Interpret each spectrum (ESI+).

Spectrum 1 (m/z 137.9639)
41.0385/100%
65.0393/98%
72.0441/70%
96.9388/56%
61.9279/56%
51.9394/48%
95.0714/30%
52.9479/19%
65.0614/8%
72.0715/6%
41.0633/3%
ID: No annotation.

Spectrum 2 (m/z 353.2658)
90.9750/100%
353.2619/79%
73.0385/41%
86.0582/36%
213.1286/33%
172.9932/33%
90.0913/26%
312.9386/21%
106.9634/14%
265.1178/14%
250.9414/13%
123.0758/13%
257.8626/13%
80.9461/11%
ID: Fragments with one fitting formula: 90.0913 C4H12NO+, 73.0385 C2H5N2O+.

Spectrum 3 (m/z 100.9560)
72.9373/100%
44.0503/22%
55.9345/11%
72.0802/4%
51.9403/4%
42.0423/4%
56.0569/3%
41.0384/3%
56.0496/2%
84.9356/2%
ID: Reads as inorganic or metal-containing ion. (p = 0.80).

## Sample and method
Source: Homo sapiens
Instrument: 6545 Q-TOF LC/MS
Data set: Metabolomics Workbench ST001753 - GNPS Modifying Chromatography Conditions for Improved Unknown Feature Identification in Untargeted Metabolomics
